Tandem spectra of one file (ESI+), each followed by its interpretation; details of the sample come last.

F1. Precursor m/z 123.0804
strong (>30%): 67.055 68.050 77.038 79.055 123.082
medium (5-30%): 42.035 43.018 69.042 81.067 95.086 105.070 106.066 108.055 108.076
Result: C8H11O+; most likely C8H10O as [M+H]+. No structure assigned. Confidence 0.96. RT 7860 s.
Candidates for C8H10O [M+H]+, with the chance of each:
- 0.11 3,4-Xylenol, Cc1ccc(O)cc1C
- 0.08 2,6-Xylenol, Cc1cccc(C)c1O
- 0.07 2-Phenylethanol, OCCc1ccccc1
- 0.07 2,3-dimethylphenol, Cc1cccc(O)c1C
- 0.05 2,4-dimethylphenol, Cc1ccc(O)c(C)c1
- 0.62 other
Peaks:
- 123.082 precursor
- 105.070 C8H9+
- 95.086 C7H11+
- 79.055 C6H7+
- 77.038 C6H5+
- 67.055 C5H7+
- 43.018 C2H3O+

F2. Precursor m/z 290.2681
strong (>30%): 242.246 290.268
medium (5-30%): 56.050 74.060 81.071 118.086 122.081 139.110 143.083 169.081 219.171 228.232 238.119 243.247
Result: C16H36NO3+; most likely C16H35NO3 as [M+H]+. No structure assigned. Confidence 0.81. RT 7866 s.
Candidates, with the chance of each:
- 0.10 16-hydroxypalmitic acid, O=C(O)CCCCCCCCCCCCCCCO as [M+NH4]+
- 0.04 hydroxyhexadecanoate, CCCCCCCCCCCCCCC(O)C(=O)O as [M+NH4]+
- 0.03 dodecyl-hydroxy-bis(2-hydroxyethyl)azanium, CCCCCCCCCCCC[N+](O)(CCO)CCO as [M]+
- 0.83 other
Peaks:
- 290.268 precursor
- 228.232 C14H30NO+
- 122.081 C4H12NO3+
- 118.086 C5H12NO2+
- 81.071 C6H9+
- 74.060 C3H8NO+
- 56.050 C3H6N+

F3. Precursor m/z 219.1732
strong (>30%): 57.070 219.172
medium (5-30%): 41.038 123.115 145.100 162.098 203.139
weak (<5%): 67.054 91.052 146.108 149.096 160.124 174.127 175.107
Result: C15H23O+; most likely C15H22O as [M+H]+. No structure assigned. Confidence 0.74. RT 7874 s.
Candidates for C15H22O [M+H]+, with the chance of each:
- 0.09 3,5-Di-tert-butylbenzaldehyde, CC(C)(C)c1cc(C=O)cc(C(C)(C)C)c1
- 0.03 1-(4-tert-butylphenyl)-2,2-dimethylpropan-1-one, CC(C)(C)C(=O)c1ccc(C(C)(C)C)cc1
- 0.88 other
Peaks:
- 219.172 precursor
- 145.100 C11H13+
- 67.054 C5H7+
- 57.070 C4H9+
- 41.038 C3H5+

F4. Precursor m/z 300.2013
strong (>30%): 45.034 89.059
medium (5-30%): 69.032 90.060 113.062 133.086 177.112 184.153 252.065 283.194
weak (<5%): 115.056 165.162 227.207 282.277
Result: Likely Hexaethylene glycol, OCCOCCOCCOCCOCCOCCO (C12H26O7, [M+NH4]+). Confidence 0.88. RT 7875 s.
Candidates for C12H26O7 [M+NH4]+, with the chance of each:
- 0.88 Hexaethylene glycol, OCCOCCOCCOCCOCCOCCO
- 0.12 other
Peaks:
- 133.086 C6H13O3+ from *CCOCCOCCO
- 89.059 C4H9O2+ from *CCOCCO
- 69.032 C4H5O+
- 45.034 C2H5O+

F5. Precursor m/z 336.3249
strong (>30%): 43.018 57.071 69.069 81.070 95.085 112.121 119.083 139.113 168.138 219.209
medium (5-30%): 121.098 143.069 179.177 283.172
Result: Tentative composition C22H42NO+. Confidence 0.83. RT 7876 s.
Peaks:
- 219.209 C16H27+
- 168.138 C10H18NO+
- 139.113 C9H15O+
- 95.085 C7H11+
- 81.070 C6H9+
- 69.069 C5H9+
- 57.071 C4H9+
- 43.018 C2H3O+

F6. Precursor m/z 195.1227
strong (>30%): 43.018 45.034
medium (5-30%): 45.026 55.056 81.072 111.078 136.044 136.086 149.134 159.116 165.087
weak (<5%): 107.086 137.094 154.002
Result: Tentative composition C8H19O5+. Confidence 0.70. RT 7876 s.
Peaks:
- 45.034 C2H5O+
- 43.018 C2H3O+

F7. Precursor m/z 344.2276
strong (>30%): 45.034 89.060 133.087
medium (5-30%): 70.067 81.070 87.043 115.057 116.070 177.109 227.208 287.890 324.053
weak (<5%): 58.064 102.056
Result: [M+NH4]+ of C14H30O8; probably heptaethylene glycol, OCCOCCOCCOCCOCCOCCOCCO or a near isomer. Confidence 0.86. RT 7878 s.
Candidates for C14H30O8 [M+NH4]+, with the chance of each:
- 0.44 heptaethylene glycol, OCCOCCOCCOCCOCCOCCOCCO
- 0.56 other
Peaks:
- 133.087 C6H13O3+
- 89.060 C4H9O2+
- 87.043 C4H7O2+
- 81.070 C6H9+
- 45.034 C2H5O+

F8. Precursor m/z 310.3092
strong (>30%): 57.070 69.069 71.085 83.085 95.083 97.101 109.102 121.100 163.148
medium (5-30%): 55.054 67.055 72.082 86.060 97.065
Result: C20H40NO+; most likely C20H39NO as [M+H]+. No structure assigned. Confidence 0.72. RT 7891 s.
Peaks:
- 163.148 C12H19+
- 121.100 C9H13+
- 109.102 C8H13+
- 97.101 C7H13+
- 97.065 C6H9O+
- 86.060 C4H8NO+
- 83.085 C6H11+
- 72.082 C4H10N+
- 71.085 C5H11+
- 69.069 C5H9+
- 67.055 C5H7+
- 57.070 C4H9+
- 55.054 C4H7+

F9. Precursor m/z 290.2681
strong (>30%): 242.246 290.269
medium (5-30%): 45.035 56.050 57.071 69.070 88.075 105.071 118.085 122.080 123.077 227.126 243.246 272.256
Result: Tentative composition C16H36NO3+. Confidence 0.86. RT 7901 s.
Peaks:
- 290.269 precursor
- 272.256 C16H34NO2+
- 242.246 C15H32NO+
- 122.080 C4H12NO3+
- 118.085 C5H12NO2+
- 105.071 C8H9+
- 88.075 C4H10NO+
- 69.070 C5H9+
- 57.071 C4H9+
- 56.050 C3H6N+
- 45.035 C2H5O+

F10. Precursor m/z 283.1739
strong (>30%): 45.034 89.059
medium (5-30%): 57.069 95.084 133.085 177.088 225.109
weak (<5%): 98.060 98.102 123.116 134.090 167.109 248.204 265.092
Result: Tentatively Hexaethylene glycol, OCCOCCOCCOCCOCCOCCO (C12H26O7, [M+H]+). This ion alone may not settle the call. Confidence 0.51. RT 7904 s.
Peaks:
- 133.085 C6H13O3+
- 89.059 C4H9O2+
- 57.069 C4H9+
- 45.034 C2H5O+

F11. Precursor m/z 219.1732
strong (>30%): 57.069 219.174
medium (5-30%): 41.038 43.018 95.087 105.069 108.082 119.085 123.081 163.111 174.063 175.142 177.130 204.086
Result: C15H23O+; most likely C15H22O as [M+H]+. No structure assigned. Confidence 0.72. RT 7907 s.
Peaks:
- 219.174 precursor
- 163.111 C11H15O+
- 123.081 C8H11O+
- 119.085 C9H11+
- 105.069 C8H9+
- 57.069 C4H9+
- 43.018 C2H3O+
- 41.038 C3H5+

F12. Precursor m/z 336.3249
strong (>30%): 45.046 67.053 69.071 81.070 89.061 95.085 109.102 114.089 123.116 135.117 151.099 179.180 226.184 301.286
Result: Tentative composition C22H42NO+. Confidence 0.85. RT 7908 s.
Peaks:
- 301.286 C22H37+
- 179.180 C13H23+
- 135.117 C10H15+
- 123.116 C9H15+
- 109.102 C8H13+
- 95.085 C7H11+
- 81.070 C6H9+
- 69.071 C5H9+
- 67.053 C5H7+

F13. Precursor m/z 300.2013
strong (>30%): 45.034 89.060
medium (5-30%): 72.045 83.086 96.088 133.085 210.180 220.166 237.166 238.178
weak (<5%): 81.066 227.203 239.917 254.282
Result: Likely Hexaethylene glycol, OCCOCCOCCOCCOCCOCCO (C12H26O7, [M+NH4]+). Confidence 0.88. RT 7909 s.
Candidates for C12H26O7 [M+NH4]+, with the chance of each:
- 0.88 Hexaethylene glycol, OCCOCCOCCOCCOCCOCCO
- 0.12 other
Peaks:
- 133.085 C6H13O3+ from *CCOCCOCCO
- 89.060 C4H9O2+ from *CCOCCO
- 83.086 C6H11+
- 45.034 C2H5O+

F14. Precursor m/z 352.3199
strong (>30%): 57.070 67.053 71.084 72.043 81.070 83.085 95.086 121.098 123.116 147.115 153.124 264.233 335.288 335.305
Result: Tentative composition C22H42NO2+. RT 7916 s.

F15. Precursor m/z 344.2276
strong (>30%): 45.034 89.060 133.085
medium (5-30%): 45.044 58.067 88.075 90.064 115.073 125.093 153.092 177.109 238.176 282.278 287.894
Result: Likely heptaethylene glycol, OCCOCCOCCOCCOCCOCCOCCO (C14H30O8, [M+NH4]+). Class: Organooxygen compounds. A better scan would help confirm this. Confidence 0.84. RT 7920 s.
Candidates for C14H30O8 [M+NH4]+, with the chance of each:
- 0.84 heptaethylene glycol, OCCOCCOCCOCCOCCOCCOCCO
- 0.16 other
Peaks:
- 133.085 C6H13O3+ from *CCOCCOCCO
- 89.060 C4H9O2+ from *CCOCCO
- 45.034 C2H5O+

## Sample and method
Source: Homo sapiens
Acquired on: 6545 Q-TOF LC/MS
Data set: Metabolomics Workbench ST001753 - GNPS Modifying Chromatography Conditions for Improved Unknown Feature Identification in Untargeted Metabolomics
